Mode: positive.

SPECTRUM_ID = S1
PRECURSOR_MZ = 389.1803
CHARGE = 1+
mz=83.050 int=8 = C5H7O+
mz=83.086 int=3
mz=101.060 int=3
mz=111.044 int=17 = C6H7O2+
mz=127.075 int=5 = C7H11O2+
mz=129.055 int=6 = C6H9O3+
mz=149.023 int=79 = C8H5O3+
mz=155.070 int=100
mz=156.074 int=10
mz=167.034 int=8 = C8H7O4+
mz=173.081 int=33
mz=174.084 int=3
mz=217.107 int=18 = C10H17O5+
mz=261.133 int=5 = C12H21O6+
mz=345.154 int=4 = C16H25O8+
mz=389.180 int=38 = C18H29O9+ precursor
Result: [M+H]+ of C18H28O9; best candidate, uncertain: 1,4,7,14,17-pentaoxacyclotricosane-8,13,18,23-tetrone, O=C1CCCCC(=O)OCCOC(=O)CCCCC(=O)OCCOCCO1. Confidence 0.65. tR 0.0 min.
Structure candidates for C18H28O9 [M+H]+, most likely first: 1,4,7,14,17-pentaoxacyclotricosane-8,13,18,23-tetrone, O=C1CCCCC(=O)OCCOC(=O)CCCCC(=O)OCCOCCO1 (65%) | something else (35%)

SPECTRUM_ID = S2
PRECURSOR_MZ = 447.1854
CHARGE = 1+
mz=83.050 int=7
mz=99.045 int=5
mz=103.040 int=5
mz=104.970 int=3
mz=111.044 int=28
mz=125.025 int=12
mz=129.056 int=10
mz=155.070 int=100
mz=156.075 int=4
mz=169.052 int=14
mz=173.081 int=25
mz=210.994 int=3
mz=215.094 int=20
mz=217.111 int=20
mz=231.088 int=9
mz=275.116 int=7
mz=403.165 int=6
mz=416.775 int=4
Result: By mass alone: 129.056 C6H9O3+, 103.040 C4H7O3+, 99.045 C5H7O2+, 83.050 C5H7O+. No formula scored well. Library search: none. tR 0.1 min.

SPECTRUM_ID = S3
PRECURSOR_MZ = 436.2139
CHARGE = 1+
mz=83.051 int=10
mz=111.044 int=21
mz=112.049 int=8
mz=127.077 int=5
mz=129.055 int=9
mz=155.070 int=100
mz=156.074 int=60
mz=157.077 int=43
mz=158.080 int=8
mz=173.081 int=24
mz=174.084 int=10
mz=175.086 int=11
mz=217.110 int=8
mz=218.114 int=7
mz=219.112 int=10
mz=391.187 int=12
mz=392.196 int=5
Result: Probably not a sample metabolite as such: magnesium adduct ion, MgC16H34N3O9+. Confidence 0.76. tR 0.1 min.

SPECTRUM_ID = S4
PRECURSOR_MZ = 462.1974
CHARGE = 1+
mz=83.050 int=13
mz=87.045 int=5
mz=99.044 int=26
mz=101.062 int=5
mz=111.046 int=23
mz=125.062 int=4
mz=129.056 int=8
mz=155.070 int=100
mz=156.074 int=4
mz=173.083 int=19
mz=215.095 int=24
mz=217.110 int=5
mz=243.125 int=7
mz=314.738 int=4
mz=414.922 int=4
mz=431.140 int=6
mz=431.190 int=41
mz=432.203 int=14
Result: By mass alone: 129.056 C6H9O3+, 87.045 C4H7O2+, 83.050 C5H7O+. No formula scored well. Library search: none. tR 0.1 min.

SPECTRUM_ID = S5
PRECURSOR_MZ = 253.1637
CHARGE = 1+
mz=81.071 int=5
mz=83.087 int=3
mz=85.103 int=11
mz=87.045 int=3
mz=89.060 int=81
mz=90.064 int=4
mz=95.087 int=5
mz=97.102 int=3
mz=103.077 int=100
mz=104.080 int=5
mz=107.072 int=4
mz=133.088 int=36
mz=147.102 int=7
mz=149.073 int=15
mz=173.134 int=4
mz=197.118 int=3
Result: Ion formula probably C11H25O6+. Some main peaks are unassigned, so the spectrum may be mixed. tR 0.1 min.

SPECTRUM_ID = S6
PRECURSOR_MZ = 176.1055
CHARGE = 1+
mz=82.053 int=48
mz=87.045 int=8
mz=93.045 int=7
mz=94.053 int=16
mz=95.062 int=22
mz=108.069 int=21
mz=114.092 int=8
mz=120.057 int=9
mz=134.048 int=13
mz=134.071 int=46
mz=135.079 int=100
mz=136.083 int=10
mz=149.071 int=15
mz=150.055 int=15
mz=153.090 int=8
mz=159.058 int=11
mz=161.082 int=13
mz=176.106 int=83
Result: By mass alone: 134.071 C7H8N3+. No formula scored well. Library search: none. tR 0.1 min.

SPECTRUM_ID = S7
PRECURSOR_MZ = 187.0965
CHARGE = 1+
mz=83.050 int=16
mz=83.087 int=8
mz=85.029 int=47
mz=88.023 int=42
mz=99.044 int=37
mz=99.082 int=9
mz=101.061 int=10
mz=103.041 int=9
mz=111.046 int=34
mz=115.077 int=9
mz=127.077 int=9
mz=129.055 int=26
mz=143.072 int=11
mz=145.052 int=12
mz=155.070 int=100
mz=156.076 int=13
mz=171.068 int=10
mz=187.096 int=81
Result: Likely inorganic or metal-containing ion. This scan alone may not settle the call. Confidence 0.75. tR 0.1 min.

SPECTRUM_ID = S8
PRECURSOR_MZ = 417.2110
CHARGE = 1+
mz=83.051 int=16
mz=99.046 int=5
mz=99.093 int=3
mz=101.061 int=14 = C5H9O2+
mz=111.045 int=36 = C6H7O2+
mz=129.056 int=17
mz=147.067 int=5
mz=155.070 int=100
mz=156.075 int=5
mz=173.081 int=76
mz=183.104 int=8
mz=217.107 int=42 = C10H17O5+
mz=345.161 int=18
Result: C20H33O9+; most likely C20H32O9 as [M+H]+. No structure assigned. Confidence 0.73. tR 0.1 min.
Structure candidates for C20H32O9 [M+H]+, most likely first: O=C1CCCCC(=O)OCCOCCOC(=O)CCCCC(=O)OCCCCO1 (in silico) (12%) | CC1CCOC(=O)CCCCC(=O)OCCOCCOC(=O)CCCCC(=O)O1 (in silico) (3%) | something else (85%)

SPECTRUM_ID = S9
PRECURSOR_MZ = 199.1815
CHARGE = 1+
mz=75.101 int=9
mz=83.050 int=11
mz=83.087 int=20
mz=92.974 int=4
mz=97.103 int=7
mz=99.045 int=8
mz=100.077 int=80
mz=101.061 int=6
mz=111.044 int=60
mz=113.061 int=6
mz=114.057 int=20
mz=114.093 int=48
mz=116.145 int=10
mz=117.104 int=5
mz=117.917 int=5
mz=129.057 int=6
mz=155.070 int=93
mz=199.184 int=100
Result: By mass alone: 116.145 C7H18N+, 83.087 C6H11+, 83.050 C5H7O+. No formula scored well. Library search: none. tR 0.1 min.

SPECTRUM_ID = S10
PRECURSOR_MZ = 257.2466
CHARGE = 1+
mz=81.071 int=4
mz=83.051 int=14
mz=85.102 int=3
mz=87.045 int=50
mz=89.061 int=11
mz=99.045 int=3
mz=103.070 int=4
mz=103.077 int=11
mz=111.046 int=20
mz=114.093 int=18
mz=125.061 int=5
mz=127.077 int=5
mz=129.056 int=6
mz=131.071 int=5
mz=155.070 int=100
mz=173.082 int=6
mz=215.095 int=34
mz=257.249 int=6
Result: By mass alone: 87.045 C4H7O2+. No formula scored well. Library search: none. tR 0.1 min.

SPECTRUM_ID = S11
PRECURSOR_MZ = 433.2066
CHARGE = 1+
mz=83.050 int=7 = C5H7O+
mz=111.044 int=18 = C6H7O2+
mz=127.075 int=5 = C7H11O2+
mz=129.055 int=3
mz=155.070 int=100
mz=156.074 int=10
mz=173.081 int=21
mz=217.107 int=15 = C10H17O5+
mz=389.180 int=8 = C18H29O9+
mz=433.207 int=36 = C20H33O10+ precursor
Result: [M+H]+ of C20H32O10; best candidate, uncertain: 1,4,7,14,17,20-hexaoxacyclohexacosane-8,13,21,26-tetrone, O=C1CCCCC(=O)OCCOCCOC(=O)CCCCC(=O)OCCOCCO1. Confidence 0.67. tR 0.1 min.
Structure candidates for C20H32O10 [M+H]+, most likely first: 1,4,7,14,17,20-hexaoxacyclohexacosane-8,13,21,26-tetrone, O=C1CCCCC(=O)OCCOCCOC(=O)CCCCC(=O)OCCOCCO1 (67%) | something else (33%)

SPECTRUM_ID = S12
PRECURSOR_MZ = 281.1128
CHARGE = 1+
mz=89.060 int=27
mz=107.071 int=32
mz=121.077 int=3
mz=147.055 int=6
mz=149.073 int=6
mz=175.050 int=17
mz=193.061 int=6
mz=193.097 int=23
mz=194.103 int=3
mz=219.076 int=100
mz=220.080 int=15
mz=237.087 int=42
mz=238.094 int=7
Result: Formula candidates: C13H17N2O5+ 0.78. If right, neutral C13H16N2O5, [M+H]+. If C13H17N2O5+: fragments: 237.087 C11H13N2O4+, 219.076 C11H11N2O3+, 193.097 C10H13N2O2+, 193.061 C9H9N2O3+, 175.050 C9H7N2O2+, 147.055 C8H7N2O+, 107.071 C4H11O3+, 89.060 C4H9O2+. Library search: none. tR 0.1 min.

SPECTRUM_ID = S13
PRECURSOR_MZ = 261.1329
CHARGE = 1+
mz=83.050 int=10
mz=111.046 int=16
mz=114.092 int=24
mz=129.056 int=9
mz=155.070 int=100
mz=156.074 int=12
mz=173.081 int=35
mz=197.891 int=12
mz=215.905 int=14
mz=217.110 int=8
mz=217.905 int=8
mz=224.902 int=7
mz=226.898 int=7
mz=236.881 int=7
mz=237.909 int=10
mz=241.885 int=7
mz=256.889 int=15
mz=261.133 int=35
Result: Probably not a sample metabolite as such: magnesium adduct ion, MgC12H19N3O2+. Confidence 0.65. tR 0.2 min.

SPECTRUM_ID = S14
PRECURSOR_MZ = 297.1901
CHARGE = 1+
mz=87.046 int=6
mz=89.060 int=59 = C4H9O2+
mz=103.076 int=100 = C5H11O2+
mz=133.088 int=46
mz=147.103 int=8 = C7H15O3+
mz=155.976 int=7
mz=186.224 int=13
mz=245.888 int=8
mz=246.887 int=10
mz=250.852 int=7
mz=251.853 int=26
mz=252.851 int=10
mz=253.168 int=33
mz=275.866 int=9
mz=288.723 int=6
mz=294.918 int=7
Result: [M+H]+ of C13H28O7; best candidate, uncertain: hexaethylene glycol monomethyl ether, COCCOCCOCCOCCOCCOCCO. This scan alone may not settle the call. Confidence 0.52. tR 0.2 min.
Structure candidates for C13H28O7 [M+H]+, most likely first: hexaethylene glycol monomethyl ether, COCCOCCOCCOCCOCCOCCO (52%) | something else (48%)

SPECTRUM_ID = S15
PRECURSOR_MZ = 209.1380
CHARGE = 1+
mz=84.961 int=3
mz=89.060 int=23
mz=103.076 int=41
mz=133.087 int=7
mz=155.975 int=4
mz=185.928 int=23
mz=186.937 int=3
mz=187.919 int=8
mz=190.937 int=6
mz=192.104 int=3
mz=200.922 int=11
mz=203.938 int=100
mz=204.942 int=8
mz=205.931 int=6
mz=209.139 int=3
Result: The ion is C9H21O5+. Some main peaks are unassigned, so the spectrum may be mixed. tR 0.2 min.

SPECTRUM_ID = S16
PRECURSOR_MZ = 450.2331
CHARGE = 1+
mz=83.050 int=5 = C5H7O+
mz=111.046 int=13
mz=127.077 int=4
mz=129.055 int=4 = C6H9O3+
mz=155.070 int=100
mz=156.074 int=10
mz=173.081 int=24
mz=199.100 int=3
mz=217.107 int=18 = C10H17O5+
mz=389.180 int=12 = C18H29O9+
mz=390.191 int=3
mz=433.150 int=3
mz=433.207 int=85 = C20H33O10+
mz=434.210 int=24
Result: Likely 1,4,7,14,17,20-hexaoxacyclohexacosane-8,13,21,26-tetrone, O=C1CCCCC(=O)OCCOCCOC(=O)CCCCC(=O)OCCOCCO1 (C20H32O10, [M+NH4]+). Likely class: Carboxylic acids and derivatives. Confidence 0.74. tR 0.2 min.
Structure candidates for C20H32O10 [M+NH4]+, most likely first: 1,4,7,14,17,20-hexaoxacyclohexacosane-8,13,21,26-tetrone, O=C1CCCCC(=O)OCCOCCOC(=O)CCCCC(=O)OCCOCCO1 (74%) | something else (26%)

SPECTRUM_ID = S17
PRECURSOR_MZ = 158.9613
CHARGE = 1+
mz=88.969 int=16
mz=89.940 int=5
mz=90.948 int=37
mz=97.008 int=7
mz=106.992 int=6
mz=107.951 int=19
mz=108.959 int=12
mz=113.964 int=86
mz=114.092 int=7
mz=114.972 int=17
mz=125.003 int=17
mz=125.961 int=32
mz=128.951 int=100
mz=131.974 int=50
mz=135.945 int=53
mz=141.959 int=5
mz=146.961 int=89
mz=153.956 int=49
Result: Likely inorganic or metal-containing ion. Confidence 0.80. tR 0.2 min.

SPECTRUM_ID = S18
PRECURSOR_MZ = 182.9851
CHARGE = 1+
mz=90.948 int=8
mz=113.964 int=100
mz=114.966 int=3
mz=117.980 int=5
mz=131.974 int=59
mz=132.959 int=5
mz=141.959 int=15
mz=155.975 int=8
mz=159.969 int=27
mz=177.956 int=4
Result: Likely inorganic or metal-containing ion. Confidence 0.80. tR 0.2 min.

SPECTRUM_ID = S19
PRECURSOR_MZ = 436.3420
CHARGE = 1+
mz=111.046 int=5
mz=149.023 int=100 = C8H5O3+
mz=150.028 int=6
mz=155.070 int=25
mz=156.076 int=19
mz=157.076 int=9
mz=158.079 int=4
mz=167.036 int=14
mz=173.082 int=4
mz=217.109 int=4
mz=225.022 int=3
mz=299.927 int=3
mz=302.955 int=3
mz=378.745 int=3
mz=433.150 int=4
Result: C26H46NO4+; most likely C26H42O4 as [M+NH4]+. No structure assigned. This scan alone may not settle the call. Confidence 0.78. tR 0.2 min.
Structure candidates for C26H42O4 [M+NH4]+, most likely first: Dinonyl phthalate, CCCCCCCCCOC(=O)c1ccccc1C(=O)OCCCCCCCCC (7%) | dinonan-2-yl benzene-1,3-dicarboxylate, CCCCCCCC(C)OC(=O)c1cccc(C(=O)OC(C)CCCCCCC)c1 (3%) | something else (90%)

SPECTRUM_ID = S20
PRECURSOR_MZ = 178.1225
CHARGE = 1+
mz=88.023 int=2
mz=91.055 int=13 = C7H7+
mz=102.950 int=2
mz=114.949 int=2
mz=119.049 int=51 = C8H7O+
mz=120.053 int=4
mz=121.066 int=2
mz=132.103 int=2
mz=132.959 int=4
mz=137.966 int=2
mz=141.961 int=3
mz=155.975 int=17
mz=172.953 int=5
mz=174.985 int=11
mz=178.122 int=100 = C11H16NO+ precursor
Result: The ion is C11H16NO+. This scan alone may not settle the call. Confidence 0.98. tR 0.2 min.

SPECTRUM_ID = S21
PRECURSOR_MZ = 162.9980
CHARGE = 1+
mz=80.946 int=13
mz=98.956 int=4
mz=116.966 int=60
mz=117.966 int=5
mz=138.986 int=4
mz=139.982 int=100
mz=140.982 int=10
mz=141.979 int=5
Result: Likely inorganic or metal-containing ion. Confidence 0.80. tR 0.2 min.

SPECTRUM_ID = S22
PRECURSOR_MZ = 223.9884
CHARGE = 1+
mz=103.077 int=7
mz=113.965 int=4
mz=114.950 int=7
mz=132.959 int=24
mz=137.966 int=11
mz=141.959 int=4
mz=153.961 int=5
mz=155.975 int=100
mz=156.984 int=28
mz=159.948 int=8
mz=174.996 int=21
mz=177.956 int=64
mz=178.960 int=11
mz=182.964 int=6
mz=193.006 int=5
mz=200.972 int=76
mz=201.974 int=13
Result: Likely inorganic or metal-containing ion. Confidence 0.80. tR 0.2 min.

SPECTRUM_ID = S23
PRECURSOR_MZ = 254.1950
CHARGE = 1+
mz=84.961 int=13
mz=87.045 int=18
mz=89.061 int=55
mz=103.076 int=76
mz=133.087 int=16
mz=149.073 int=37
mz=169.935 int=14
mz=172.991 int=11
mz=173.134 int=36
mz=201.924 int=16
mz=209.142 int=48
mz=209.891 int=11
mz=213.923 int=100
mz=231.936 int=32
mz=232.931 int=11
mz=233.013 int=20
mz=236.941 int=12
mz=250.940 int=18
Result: No formula scored well. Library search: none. tR 0.2 min.

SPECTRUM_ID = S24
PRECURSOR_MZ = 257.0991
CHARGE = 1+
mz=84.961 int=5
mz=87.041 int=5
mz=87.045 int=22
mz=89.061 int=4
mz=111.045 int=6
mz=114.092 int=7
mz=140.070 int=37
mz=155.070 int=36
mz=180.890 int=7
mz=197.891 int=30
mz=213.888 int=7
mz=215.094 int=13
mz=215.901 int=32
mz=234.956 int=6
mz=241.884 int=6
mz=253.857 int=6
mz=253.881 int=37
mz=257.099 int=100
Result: The ion is C10H18NaO6+. This ion alone may not settle the call. tR 0.2 min.

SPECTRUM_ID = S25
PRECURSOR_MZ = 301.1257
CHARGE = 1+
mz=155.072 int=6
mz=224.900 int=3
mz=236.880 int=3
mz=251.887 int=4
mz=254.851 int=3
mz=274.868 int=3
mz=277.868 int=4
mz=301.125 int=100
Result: Ion formula probably C12H22NaO7+. This scan alone may not settle the call. tR 0.2 min.

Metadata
Source: Homo sapiens
MS platform: Q Exactive
Preparation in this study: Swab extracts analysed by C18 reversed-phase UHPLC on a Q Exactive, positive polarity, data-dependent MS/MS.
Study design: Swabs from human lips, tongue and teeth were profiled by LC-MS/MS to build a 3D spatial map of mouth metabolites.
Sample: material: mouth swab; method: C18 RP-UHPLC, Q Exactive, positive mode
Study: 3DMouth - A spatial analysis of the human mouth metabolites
